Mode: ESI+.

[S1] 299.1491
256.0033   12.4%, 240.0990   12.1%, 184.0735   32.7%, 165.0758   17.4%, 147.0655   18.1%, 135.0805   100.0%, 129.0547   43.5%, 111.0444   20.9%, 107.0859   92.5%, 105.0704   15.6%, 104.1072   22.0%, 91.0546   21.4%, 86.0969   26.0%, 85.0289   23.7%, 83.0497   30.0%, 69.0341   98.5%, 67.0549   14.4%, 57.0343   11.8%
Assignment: Fragments with one fitting formula: 111.0444 C6H7O2+, 107.0859 C8H11+, 105.0704 C8H9+, 104.1072 C5H14NO+, 91.0546 C7H7+, 86.0969 C5H12N+, 85.0289 C4H5O2+, 83.0497 C5H7O+, 69.0341 C4H5O+, 67.0549 C5H7+, 57.0343 C3H5O+. Possible markers: 104.1072 (choline), 91.0546 (benzyl or tropylium). RT 6.3 min.

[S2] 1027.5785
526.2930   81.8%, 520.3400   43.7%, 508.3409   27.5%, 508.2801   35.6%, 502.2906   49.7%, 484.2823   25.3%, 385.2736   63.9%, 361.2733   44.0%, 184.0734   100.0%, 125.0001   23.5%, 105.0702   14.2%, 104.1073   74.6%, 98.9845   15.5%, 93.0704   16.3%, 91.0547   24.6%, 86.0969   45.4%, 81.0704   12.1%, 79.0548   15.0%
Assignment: Fragments with one fitting formula: 105.0702 C8H9+, 104.1073 C5H14NO+, 93.0704 C7H9+, 91.0547 C7H7+, 86.0969 C5H12N+, 81.0704 C6H9+, 79.0548 C6H7+. Possible markers: 104.1073 (choline), 91.0547 (benzyl or tropylium). RT 6.4 min.

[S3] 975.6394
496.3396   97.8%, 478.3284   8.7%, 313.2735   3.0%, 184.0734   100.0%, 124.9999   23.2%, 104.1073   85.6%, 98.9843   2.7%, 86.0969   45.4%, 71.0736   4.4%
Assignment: Fragments with one fitting formula: 104.1073 C5H14NO+, 86.0969 C5H12N+. Possible markers: 104.1073 (choline). RT 6.6 min.

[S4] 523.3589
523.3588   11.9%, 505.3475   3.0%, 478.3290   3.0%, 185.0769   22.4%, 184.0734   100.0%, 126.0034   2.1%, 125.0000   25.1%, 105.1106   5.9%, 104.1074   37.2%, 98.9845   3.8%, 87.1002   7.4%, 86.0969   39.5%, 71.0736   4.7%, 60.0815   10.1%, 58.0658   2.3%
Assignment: Ion formula C26H53NO7P+; adduct and structure open. Class: Glycerophospholipids. What was isolated is the M+1 isotope of that ion. Estimated probability 0.98. RT 6.6 min.

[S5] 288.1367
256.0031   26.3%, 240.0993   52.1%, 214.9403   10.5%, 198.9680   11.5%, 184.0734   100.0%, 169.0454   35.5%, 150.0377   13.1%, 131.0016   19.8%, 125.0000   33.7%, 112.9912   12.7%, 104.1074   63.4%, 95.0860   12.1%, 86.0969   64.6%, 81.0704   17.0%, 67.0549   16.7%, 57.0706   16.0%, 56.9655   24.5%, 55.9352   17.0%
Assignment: Fragments with one fitting formula: 104.1074 C5H14NO+, 95.0860 C7H11+, 86.0969 C5H12N+, 81.0704 C6H9+, 67.0549 C5H7+, 57.0706 C4H9+. Possible markers: 104.1074 (choline). RT 6.7 min.

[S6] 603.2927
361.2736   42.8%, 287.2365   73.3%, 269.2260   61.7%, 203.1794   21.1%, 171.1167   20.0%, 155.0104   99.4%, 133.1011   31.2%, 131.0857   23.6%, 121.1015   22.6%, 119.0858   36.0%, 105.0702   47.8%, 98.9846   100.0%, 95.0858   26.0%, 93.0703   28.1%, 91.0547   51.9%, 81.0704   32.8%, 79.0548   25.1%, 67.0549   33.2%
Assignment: Ion formula probably C29H48O11P+. Estimated probability 0.69. RT 6.7 min.
Peaks:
- 67.0549: C5H7+
- 79.0548: C6H7+
- 81.0704: C6H9+
- 91.0547: C7H7+
- 93.0703: C7H9+
- 95.0858: C7H11+
- 98.9846: H4O4P+
- 105.0702: C8H9+
- 119.0858: C9H11+
- 121.1015: C9H13+
- 131.0857: C10H11+
- 133.1011: C10H13+
- 155.0104: C3H8O5P+
- 171.1167: C13H15+
- 203.1794: C15H23+
- 269.2260: C20H29+
- 287.2365: C20H31O+
- 361.2736: C23H37O3+

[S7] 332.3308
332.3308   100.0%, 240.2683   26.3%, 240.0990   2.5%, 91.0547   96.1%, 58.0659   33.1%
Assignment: Tentatively Benzyl-dimethyl-tetradecylammonium, CCCCCCCCCCCCCC[N+](C)(C)Cc1ccccc1 or a related isomer (C23H42N, [M]+). Class: Benzene and substituted derivatives. Estimated probability 0.66. RT 6.7 min.
Chance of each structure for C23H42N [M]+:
- Benzyl-dimethyl-tetradecylammonium, CCCCCCCCCCCCCC[N+](C)(C)Cc1ccccc1 0.66
- none of these 0.34
Peaks:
- 58.0659: C3H8N+
- 91.0547: C7H7+
- 240.2683: C16H34N+ (C7H8 lost)
- 332.3308: C23H42N+ (precursor)

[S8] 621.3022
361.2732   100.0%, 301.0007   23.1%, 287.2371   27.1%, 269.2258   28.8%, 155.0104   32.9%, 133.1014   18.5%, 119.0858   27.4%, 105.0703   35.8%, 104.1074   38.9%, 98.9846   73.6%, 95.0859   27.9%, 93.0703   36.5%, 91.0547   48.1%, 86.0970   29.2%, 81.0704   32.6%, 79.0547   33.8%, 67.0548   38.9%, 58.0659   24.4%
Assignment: Fragments with one fitting formula: 133.1014 C10H13+, 119.0858 C9H11+, 105.0703 C8H9+, 104.1074 C5H14NO+, 95.0859 C7H11+, 93.0703 C7H9+, 91.0547 C7H7+, 86.0970 C5H12N+, 81.0704 C6H9+, 79.0547 C6H7+, 67.0548 C5H7+, 58.0659 C3H8N+. Possible markers: 104.1074 (choline), 91.0547 (benzyl or tropylium). RT 6.7 min.

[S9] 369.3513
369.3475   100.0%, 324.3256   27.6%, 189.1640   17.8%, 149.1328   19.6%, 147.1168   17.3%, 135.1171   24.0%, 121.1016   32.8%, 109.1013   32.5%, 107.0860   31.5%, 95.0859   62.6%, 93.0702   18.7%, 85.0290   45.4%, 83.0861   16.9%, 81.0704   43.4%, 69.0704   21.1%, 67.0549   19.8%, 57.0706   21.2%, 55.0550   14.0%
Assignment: Fragments with one fitting formula: 149.1328 C11H17+, 147.1168 C11H15+, 135.1171 C10H15+, 121.1016 C9H13+, 109.1013 C8H13+, 107.0860 C8H11+, 95.0859 C7H11+, 93.0702 C7H9+, 85.0290 C4H5O2+, 83.0861 C6H11+, 81.0704 C6H9+, 69.0704 C5H9+, 67.0549 C5H7+, 57.0706 C4H9+, 55.0550 C4H7+. RT 7.0 min.

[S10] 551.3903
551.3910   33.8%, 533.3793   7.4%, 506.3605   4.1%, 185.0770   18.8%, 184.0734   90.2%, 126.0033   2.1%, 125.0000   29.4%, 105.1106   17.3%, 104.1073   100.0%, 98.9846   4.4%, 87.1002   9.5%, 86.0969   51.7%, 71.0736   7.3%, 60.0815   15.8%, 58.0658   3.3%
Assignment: Lipid LPC 20:1 (C28H56NO7P, [M+H]+); chains and positions are not fixed. What was isolated is the M+1 isotope of that ion. Estimated probability 0.92. RT 7.3 min.

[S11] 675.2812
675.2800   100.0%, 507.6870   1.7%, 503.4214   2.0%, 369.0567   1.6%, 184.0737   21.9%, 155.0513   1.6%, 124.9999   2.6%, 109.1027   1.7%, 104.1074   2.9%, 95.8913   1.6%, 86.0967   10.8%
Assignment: Fragments with one fitting formula: 104.1074 C5H14NO+, 86.0967 C5H12N+. RT 7.6 min.

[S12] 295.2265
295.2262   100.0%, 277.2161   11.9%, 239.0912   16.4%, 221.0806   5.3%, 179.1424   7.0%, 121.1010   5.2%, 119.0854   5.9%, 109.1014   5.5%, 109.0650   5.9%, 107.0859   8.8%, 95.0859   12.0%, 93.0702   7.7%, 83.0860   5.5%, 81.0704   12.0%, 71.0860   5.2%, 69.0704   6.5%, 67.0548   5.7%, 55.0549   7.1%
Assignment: Ion formula C18H31O3+; adduct and structure open. Estimated probability 1.00. RT 7.6 min.
Chance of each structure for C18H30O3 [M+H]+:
- 3,4-Dimethyl-5-pentyl-2-furanheptanoic acid, CCCCCc1oc(CCCCCCC(=O)O)c(C)c1C 0.36
- 8-(5-hexylfuran-2-yl)octanoic acid, CCCCCCc1ccc(CCCCCCCC(=O)O)o1 0.03
- none of these 0.61
Peaks:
- 55.0549: C4H7+
- 67.0548: C5H7+
- 69.0704: C5H9+
- 71.0860: C5H11+
- 81.0704: C6H9+
- 83.0860: C6H11+
- 93.0702: C7H9+
- 95.0859: C7H11+
- 107.0859: C8H11+
- 109.0650: C7H9O+
- 109.1014: C8H13+
- 119.0854: C9H11+
- 121.1010: C9H13+
- 277.2161: C18H29O2+ (H2O lost)
- 295.2262: C18H31O3+ (precursor)

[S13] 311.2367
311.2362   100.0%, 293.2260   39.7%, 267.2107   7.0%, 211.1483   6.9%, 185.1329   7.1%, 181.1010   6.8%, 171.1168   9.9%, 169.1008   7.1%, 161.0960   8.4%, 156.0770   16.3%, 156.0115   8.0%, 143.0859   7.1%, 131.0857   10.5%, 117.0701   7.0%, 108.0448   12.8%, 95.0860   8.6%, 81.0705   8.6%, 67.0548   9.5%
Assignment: Ion formula probably C22H31O+. Estimated probability 0.88. RT 8.0 min.
Peaks:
- 67.0548: C5H7+
- 81.0705: C6H9+
- 95.0860: C7H11+
- 117.0701: C9H9+
- 131.0857: C10H11+
- 143.0859: C11H11+
- 161.0960: C11H13O+
- 169.1008: C13H13+
- 171.1168: C13H15+
- 181.1010: C14H13+
- 185.1329: C14H17+
- 211.1483: C16H19+
- 267.2107: C20H27+ (C2H4O lost)
- 293.2260: C22H29+ (H2O lost)
- 311.2362: C22H31O+ (precursor)

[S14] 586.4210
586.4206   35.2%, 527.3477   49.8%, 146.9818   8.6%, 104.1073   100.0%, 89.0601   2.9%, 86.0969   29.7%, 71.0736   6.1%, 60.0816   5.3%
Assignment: Probably LPC O-22:1, C30H62NO6P, as [M+Na]+. Estimated probability 0.89. RT 8.1 min.
Peaks:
- 60.0816: C3H10N+
- 86.0969: C5H12N+
- 104.1073: C5H14NO+
- 146.9818: C2H5NaO4P+
- 527.3477: C27H53NaO6P+ (C3H9N lost)
- 586.4206: C30H62NNaO6P+ (precursor)

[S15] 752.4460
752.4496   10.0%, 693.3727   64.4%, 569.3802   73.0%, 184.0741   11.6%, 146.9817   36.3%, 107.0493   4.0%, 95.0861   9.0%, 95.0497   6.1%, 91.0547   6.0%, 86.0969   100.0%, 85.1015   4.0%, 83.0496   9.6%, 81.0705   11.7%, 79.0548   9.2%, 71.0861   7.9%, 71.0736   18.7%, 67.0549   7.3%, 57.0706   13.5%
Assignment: Losses from the precursor: C3H9N to 693.3727. Fragments with one fitting formula: 95.0861 C7H11+, 95.0497 C6H7O+, 91.0547 C7H7+, 86.0969 C5H12N+, 83.0496 C5H7O+, 81.0705 C6H9+, 79.0548 C6H7+, 71.0861 C5H11+, 67.0549 C5H7+, 57.0706 C4H9+. RT 8.2 min.

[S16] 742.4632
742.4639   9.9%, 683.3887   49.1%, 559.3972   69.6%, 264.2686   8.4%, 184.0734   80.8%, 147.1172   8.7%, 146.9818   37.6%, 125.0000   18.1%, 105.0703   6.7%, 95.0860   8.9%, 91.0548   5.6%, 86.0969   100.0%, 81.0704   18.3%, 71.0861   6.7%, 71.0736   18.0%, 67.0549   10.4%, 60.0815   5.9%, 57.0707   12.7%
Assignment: Ion formula probably C37H70NNaO10P+. Another ion of the same compound would help confirm this. Estimated probability 0.73. RT 8.2 min.
Peaks:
- 57.0707: C4H9+
- 60.0815: C3H10N+
- 67.0549: C5H7+
- 71.0861: C5H11+
- 81.0704: C6H9+
- 86.0969: C5H12N+
- 91.0548: C7H7+
- 95.0860: C7H11+
- 105.0703: C8H9+
- 146.9818: C2H5NaO4P+
- 147.1172: C11H15+
- 264.2686: C18H34N+
- 683.3887: C34H61NaO10P+ (C3H9N lost)
- 742.4639: C37H70NNaO10P+ (precursor)

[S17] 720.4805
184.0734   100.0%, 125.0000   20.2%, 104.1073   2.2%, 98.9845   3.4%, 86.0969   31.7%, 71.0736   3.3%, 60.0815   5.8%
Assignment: Ion formula probably C37H71NO10P+. Class: Glycerophospholipids. Estimated probability 0.75. RT 8.3 min.
Peaks:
- 60.0815: C3H10N+
- 86.0969: C5H12N+
- 125.0000: C2H6O4P+
- 184.0734: C5H15NO4P+

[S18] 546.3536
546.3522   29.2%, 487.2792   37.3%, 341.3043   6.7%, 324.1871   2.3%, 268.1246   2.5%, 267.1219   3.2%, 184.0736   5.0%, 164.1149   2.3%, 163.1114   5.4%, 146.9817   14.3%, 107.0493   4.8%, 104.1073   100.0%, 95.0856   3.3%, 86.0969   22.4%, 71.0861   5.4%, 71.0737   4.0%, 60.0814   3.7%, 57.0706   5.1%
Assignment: Likely formula C26H54NO7P ([M+Na]+, ion C26H54NNaO7P+). Class: Glycerophospholipids. Estimated probability 0.97. RT 8.4 min.
Peaks:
- 57.0706: C4H9+
- 71.0861: C5H11+
- 86.0969: C5H12N+
- 104.1073: C5H14NO+
- 107.0493: C7H7O+
- 146.9817: C2H5NaO4P+
- 163.1114: C11H15O+
- 487.2792: C23H45NaO7P+ (C3H9N lost)
- 546.3522: C26H54NNaO7P+ (precursor)

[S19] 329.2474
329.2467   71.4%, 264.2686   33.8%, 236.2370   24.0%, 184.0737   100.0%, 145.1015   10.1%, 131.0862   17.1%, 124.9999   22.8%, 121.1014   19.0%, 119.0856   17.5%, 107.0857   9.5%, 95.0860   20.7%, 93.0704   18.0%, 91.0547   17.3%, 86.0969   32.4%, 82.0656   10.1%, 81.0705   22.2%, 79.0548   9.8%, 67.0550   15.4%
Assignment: Fragments with one fitting formula: 145.1015 C11H13+, 131.0862 C10H11+, 121.1014 C9H13+, 119.0856 C9H11+, 107.0857 C8H11+, 95.0860 C7H11+, 93.0704 C7H9+, 91.0547 C7H7+, 86.0969 C5H12N+, 82.0656 C5H8N+, 81.0705 C6H9+, 79.0548 C6H7+, 67.0550 C5H7+. Possible markers: 91.0547 (benzyl or tropylium). RT 8.8 min.

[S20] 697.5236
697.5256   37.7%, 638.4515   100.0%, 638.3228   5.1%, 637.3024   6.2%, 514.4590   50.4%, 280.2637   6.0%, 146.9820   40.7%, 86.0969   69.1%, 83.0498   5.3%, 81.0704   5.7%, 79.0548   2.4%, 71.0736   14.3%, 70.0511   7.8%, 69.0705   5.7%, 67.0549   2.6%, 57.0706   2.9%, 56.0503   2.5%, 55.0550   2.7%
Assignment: Likely formula C37H75N2O6P ([M+Na]+, ion C37H75N2NaO6P+). Estimated probability 0.85. RT 9.0 min.
Peaks:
- 69.0705: C5H9+
- 81.0704: C6H9+
- 83.0498: C5H7O+
- 86.0969: C5H12N+
- 146.9820: C2H5NaO4P+
- 280.2637: C18H34NO+
- 514.4590: C32H61NNaO2+
- 638.4515: C34H66NNaO6P+ (C3H9N lost)
- 697.5256: C37H75N2NaO6P+ (precursor)

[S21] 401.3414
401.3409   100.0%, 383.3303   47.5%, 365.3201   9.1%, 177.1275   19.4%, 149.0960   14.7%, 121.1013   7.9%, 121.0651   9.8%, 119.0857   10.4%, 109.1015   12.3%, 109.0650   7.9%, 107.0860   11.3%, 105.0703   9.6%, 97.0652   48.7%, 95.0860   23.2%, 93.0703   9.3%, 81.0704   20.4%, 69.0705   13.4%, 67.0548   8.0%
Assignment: [M+H]+ of C27H44O2; probably 7-alpha-hydroxy-4-cholesten-3-one, CC(C)CCCC(C)C1CCC2C3C(O)CC4=CC(=O)CCC4(C)C3CCC12C or a near isomer. Class: Steroids and steroid derivatives. Estimated probability 0.72. RT 9.0 min.
Chance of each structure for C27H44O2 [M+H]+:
- 7-alpha-hydroxy-4-cholesten-3-one, CC(C)CCCC(C)C1CCC2C3C(O)CC4=CC(=O)CCC4(C)C3CCC12C 0.37
- CC(C)CCCC(C)C1CCC2C3CC(O)C4=CC(=O)CCC4(C)C3CCC12C 0.09
- alfacalcidol, C=C1C(=CC=C2CCCC3(C)C2CCC3C(C)CCCC(C)C)CC(O)CC1O 0.06
- CC(C)CCCC(C)C1CCC2C3CCC4=CC(=O)CC(O)C4(C)C3CCC12C 0.05
- C=C1CC(O)C(O)CC1=CC=C1CCCC2(C)C1CCC2C(C)CCCC(C)C 0.04
- none of these 0.39
Peaks:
- 67.0548: C5H7+
- 69.0705: C5H9+
- 81.0704: C6H9+
- 93.0703: C7H9+
- 95.0860: C7H11+
- 97.0652: C6H9O+
- 105.0703: C8H9+
- 107.0860: C8H11+
- 109.0650: C7H9O+
- 109.1015: C8H13+
- 119.0857: C9H11+
- 121.0651: C8H9O+
- 121.1013: C9H13+
- 149.0960: C10H13O+
- 177.1275: C12H17O+
- 365.3201: C27H41+ (2 H2O lost)
- 383.3303: C27H43O+ (H2O lost)
- 401.3409: C27H45O2+ (precursor)

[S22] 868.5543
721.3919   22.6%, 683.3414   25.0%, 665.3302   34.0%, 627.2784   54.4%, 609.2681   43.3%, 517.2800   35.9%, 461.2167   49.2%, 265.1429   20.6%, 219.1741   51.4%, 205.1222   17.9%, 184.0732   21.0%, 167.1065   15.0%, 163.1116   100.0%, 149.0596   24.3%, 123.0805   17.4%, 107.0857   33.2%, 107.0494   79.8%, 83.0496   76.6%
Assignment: Fragments with one fitting formula: 107.0857 C8H11+, 107.0494 C7H7O+, 83.0496 C5H7O+. RT 9.0 min.

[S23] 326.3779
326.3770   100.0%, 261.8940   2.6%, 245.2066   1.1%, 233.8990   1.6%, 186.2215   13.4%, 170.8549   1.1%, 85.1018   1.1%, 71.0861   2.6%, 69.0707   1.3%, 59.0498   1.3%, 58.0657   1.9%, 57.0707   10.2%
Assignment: Tentative formulas, best first: C22H48N+ (66% of fragment height). Assuming C22H48N+: assigned ions: 186.2215 C12H28N+, 85.1018 C6H13+, 71.0861 C5H11+, 69.0707 C5H9+, 58.0657 C3H8N+, 57.0707 C4H9+. RT 9.5 min.

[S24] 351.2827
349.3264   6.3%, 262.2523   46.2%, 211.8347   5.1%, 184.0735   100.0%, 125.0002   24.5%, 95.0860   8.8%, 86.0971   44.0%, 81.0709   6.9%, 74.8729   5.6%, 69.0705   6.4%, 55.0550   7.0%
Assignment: Fragments with one fitting formula: 95.0860 C7H11+, 86.0971 C5H12N+, 81.0709 C6H9+, 69.0705 C5H9+, 55.0550 C4H7+. RT 9.7 min.

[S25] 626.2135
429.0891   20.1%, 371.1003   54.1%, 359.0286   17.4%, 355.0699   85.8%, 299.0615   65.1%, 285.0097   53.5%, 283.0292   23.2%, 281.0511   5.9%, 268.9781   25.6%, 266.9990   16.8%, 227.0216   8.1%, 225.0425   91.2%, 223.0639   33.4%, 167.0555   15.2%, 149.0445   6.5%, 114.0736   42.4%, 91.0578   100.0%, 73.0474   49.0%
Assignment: Likely siloxane background ion. Estimated probability 0.95. RT 10.2 min.

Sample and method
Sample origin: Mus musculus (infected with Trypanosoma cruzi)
MS platform: Q Exactive
Preparation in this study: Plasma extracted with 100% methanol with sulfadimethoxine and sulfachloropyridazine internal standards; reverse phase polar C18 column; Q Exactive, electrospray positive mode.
Latitude and longitude as deposited: 35.19 N, 97.44 W
Material: blood plasma
Method: polar C18, positive mode, Q Exactive
Treatment: benznidazole
Extract: methanol (100%)
Health: acute Chagas disease
Study: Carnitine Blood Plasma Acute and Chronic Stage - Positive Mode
